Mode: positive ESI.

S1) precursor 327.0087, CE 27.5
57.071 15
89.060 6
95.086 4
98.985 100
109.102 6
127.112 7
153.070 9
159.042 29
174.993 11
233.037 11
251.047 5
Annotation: Best ion formula, uncertain: C9H19Cl3O4P+. The spectrum may be mixed. Elutes at 12.1 min.

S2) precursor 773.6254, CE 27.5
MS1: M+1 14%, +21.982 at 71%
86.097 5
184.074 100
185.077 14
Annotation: Likely the lipid PC O-36:2 (C44H86NO7P, [M+H]+). The selected precursor is its M+1 isotope peak. Confidence 0.86. Elutes at 12.1 min.

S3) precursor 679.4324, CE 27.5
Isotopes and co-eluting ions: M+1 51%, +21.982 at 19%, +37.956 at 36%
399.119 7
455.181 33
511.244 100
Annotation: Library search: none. Candidate ion formulas, none certain: C40H59N2O7+, score 0.13; C52H55+, score 0.09. Elutes at 12.1 min.

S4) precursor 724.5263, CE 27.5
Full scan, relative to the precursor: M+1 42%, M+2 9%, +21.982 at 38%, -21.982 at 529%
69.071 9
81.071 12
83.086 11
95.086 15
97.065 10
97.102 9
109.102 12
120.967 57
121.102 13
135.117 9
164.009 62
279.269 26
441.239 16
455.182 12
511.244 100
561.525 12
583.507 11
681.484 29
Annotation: Composition C39H76NNaO7P+; not identified further. Confidence 0.93. Elutes at 12.2 min.

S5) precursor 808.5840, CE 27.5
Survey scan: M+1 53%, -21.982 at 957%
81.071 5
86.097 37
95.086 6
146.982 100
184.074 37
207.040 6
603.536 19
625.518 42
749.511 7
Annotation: Likely formula C44H84NO8P ([M+Na]+, ion C44H84NNaO8P+). Class: Glycerophospholipids. Confidence 0.71. Elutes at 12.2 min.

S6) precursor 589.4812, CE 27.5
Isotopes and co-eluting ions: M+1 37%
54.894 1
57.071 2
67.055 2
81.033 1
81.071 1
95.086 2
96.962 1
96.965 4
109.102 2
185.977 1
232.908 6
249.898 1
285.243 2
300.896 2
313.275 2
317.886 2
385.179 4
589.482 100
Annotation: Composition C35H66NaO5+; not identified further. A better scan would help confirm this. Elutes at 12.2 min.

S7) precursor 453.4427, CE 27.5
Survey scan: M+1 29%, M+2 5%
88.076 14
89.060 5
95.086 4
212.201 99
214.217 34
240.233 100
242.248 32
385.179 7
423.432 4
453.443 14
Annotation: Best ion formula, uncertain: C28H57N2O2+. Confidence 0.78. Elutes at 12.2 min.

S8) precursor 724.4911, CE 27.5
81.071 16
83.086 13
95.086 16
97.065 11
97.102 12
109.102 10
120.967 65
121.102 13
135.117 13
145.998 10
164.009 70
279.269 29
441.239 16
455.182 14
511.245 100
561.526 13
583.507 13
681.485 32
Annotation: Likely formula C38H72NO8P ([M+Na]+, ion C38H72NNaO8P+). Class: Glycerophospholipids. Confidence 0.86. The spectrum may be mixed. Elutes at 12.2 min.

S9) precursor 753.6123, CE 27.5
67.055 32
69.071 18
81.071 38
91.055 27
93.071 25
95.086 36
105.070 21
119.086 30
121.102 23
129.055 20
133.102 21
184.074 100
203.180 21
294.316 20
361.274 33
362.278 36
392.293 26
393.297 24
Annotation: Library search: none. No formula scored well. Fragments with one fitting formula: 133.102 C10H13+, 121.102 C9H13+, 119.086 C9H11+, 105.070 C8H9+, 95.086 C7H11+, 93.071 C7H9+, 91.055 C7H7+, 81.071 C6H9+. Possible markers: 91.055 (benzyl or tropylium). The spectrum may be mixed. Elutes at 12.2 min.

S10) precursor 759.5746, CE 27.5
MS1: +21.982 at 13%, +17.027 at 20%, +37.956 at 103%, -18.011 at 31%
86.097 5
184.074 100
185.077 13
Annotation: Lipid PC 34:2 (C42H80NO8P, [M+H]+); chains and positions are not fixed. The selected precursor is its M+1 isotope peak. Confidence 0.90. Elutes at 12.2 min.

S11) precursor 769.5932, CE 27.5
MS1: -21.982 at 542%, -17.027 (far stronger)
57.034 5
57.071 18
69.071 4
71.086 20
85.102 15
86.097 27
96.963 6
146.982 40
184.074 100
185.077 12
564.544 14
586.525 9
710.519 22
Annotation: Likely the lipid PC O-36:4 (C44H82NO7P, [M+H]+). The selected precursor is its M+1 isotope peak. Confidence 0.73. Elutes at 12.2 min.

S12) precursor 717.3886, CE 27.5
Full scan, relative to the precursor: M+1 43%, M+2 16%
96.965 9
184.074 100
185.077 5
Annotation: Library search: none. Candidate ion formulas, none certain: C43H54N2NaO6+, score 0.16. Elutes at 12.2 min.

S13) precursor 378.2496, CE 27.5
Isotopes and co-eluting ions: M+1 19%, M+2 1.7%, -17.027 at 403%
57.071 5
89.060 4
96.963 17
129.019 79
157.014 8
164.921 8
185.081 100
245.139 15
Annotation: Likely Tributyl citrate, CCCCOC(=O)CC(O)(CC(=O)OCCCC)C(=O)OCCCC (C18H32O7, [M+NH4]+). Confidence 0.73. Elutes at 12.2 min.
Candidates for C18H32O7 [M+NH4]+, with the chance of each: Tributyl citrate, CCCCOC(=O)CC(O)(CC(=O)OCCCC)C(=O)OCCCC 73% | tris(2-methylpropyl) 2-hydroxypropane-1,2,3-tricarboxylate, CC(C)COC(=O)CC(O)(CC(=O)OCC(C)C)C(=O)OCC(C)C 5% | dibutyl 2-(1-butylperoxyethenyl)-2-hydroxybutanedioate, C=C(OOCCCC)C(O)(CC(=O)OCCCC)C(=O)OCCCC 3% | not listed 19%

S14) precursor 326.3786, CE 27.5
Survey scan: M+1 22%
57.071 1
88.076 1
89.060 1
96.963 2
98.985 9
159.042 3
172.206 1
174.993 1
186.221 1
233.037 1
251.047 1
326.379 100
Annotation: Best ion formula, uncertain: C22H48N+. Elutes at 12.3 min.

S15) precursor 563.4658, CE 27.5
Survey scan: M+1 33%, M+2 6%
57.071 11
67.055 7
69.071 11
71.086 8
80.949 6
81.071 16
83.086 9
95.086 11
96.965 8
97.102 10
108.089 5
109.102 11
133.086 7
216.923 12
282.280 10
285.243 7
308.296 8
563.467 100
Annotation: Best ion formula, uncertain: C33H64NaO5+. Elutes at 12.3 min.

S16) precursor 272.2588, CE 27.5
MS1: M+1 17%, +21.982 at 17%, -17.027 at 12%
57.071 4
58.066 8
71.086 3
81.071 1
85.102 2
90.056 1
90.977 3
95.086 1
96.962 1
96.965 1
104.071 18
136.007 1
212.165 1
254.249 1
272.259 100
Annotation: [M+H]+ of C16H33NO2; a weak lead is 2-(Dodecyldimethylammonio)acetate, CCCCCCCCCCCC[N+](C)(C)CC(=O)[O-] or something close to it. Class: Carboxylic acids and derivatives. Confidence 0.70. Elutes at 12.3 min.
Candidates for C16H33NO2 [M+H]+, with the chance of each: 2-(Dodecyldimethylammonio)acetate, CCCCCCCCCCCC[N+](C)(C)CC(=O)[O-] 70% | not listed 30%

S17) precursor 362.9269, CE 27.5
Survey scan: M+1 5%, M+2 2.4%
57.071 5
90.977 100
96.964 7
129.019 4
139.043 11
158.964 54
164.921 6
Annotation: Reads as salt cluster ion (C5H5O10Na6+). Confidence 0.94. Elutes at 12.4 min.

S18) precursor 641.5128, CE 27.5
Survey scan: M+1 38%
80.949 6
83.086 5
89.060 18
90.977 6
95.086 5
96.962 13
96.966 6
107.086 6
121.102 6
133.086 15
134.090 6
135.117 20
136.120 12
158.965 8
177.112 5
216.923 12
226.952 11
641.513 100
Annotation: Composition C39H70NaO5+; not identified further. This ion alone may not settle the call. Elutes at 12.4 min.

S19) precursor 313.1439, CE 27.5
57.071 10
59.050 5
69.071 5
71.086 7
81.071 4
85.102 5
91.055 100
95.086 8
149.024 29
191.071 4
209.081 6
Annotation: [M+H]+ of C19H20O4; probably Benzyl butyl phthalate, CCCCOC(=O)c1ccccc1C(=O)OCc1ccccc1 or a near isomer. Class: Benzene and substituted derivatives. Confidence 0.89. The spectrum may be mixed. Elutes at 12.4 min.
Candidates for C19H20O4 [M+H]+, with the chance of each: Benzyl butyl phthalate, CCCCOC(=O)c1ccccc1C(=O)OCc1ccccc1 89% | not listed 11%

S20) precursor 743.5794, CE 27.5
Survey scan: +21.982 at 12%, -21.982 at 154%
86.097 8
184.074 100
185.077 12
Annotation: Lipid PC O-34:3 (C42H80NO7P, [M+H]+); chains and positions are not fixed. The selected precursor is its M+1 isotope peak. Confidence 0.92. Elutes at 12.4 min.

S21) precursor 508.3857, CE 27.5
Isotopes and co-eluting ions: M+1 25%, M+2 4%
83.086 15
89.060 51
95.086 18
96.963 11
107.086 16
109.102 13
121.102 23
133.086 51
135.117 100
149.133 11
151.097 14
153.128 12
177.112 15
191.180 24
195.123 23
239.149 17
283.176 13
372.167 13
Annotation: Likely formula C26H50O8 ([M+NH4]+, ion C26H54NO8+). Confidence 0.77. Elutes at 12.4 min.

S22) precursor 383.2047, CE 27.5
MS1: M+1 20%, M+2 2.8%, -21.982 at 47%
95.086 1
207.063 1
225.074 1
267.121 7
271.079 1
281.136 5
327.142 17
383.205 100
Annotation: Likely Tributyl citrate, CCCCOC(=O)CC(O)(CC(=O)OCCCC)C(=O)OCCCC (C18H32O7, [M+Na]+). Confidence 0.89. Elutes at 12.4 min.
Candidates for C18H32O7 [M+Na]+, with the chance of each: Tributyl citrate, CCCCOC(=O)CC(O)(CC(=O)OCCCC)C(=O)OCCCC 89% | tris(2-methylpropyl) 2-hydroxypropane-1,2,3-tricarboxylate, CC(C)COC(=O)CC(O)(CC(=O)OCC(C)C)C(=O)OCC(C)C 6% | not listed 5%

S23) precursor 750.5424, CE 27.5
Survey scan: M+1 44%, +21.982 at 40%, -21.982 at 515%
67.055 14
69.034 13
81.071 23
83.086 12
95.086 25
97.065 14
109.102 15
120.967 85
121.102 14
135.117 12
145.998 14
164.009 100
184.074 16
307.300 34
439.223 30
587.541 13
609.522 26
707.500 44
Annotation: Best ion formula, uncertain: C41H78NNaO7P+. Class: Glycerophospholipids. Confidence 0.81. Elutes at 12.5 min.

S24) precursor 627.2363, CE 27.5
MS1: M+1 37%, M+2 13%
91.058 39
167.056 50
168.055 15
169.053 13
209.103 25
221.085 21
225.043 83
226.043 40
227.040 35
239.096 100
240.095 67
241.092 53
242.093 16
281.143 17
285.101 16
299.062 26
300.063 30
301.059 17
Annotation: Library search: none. No formula scored well. Elutes at 12.5 min.

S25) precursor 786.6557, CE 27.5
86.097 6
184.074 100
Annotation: Likely the lipid SM 40:2;O2 (C45H89N2O6P, [M+H]+). The selected precursor is its M+1 isotope peak. Confidence 0.83. The spectrum may be mixed. Elutes at 12.5 min.

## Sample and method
Organism: Homo sapiens
Instrument: Thermo Q Exactive Orbitrap
Material: adipose tissue
Extract: acetonitrile phase (polar lipids)
Clinical group: healthy
Sample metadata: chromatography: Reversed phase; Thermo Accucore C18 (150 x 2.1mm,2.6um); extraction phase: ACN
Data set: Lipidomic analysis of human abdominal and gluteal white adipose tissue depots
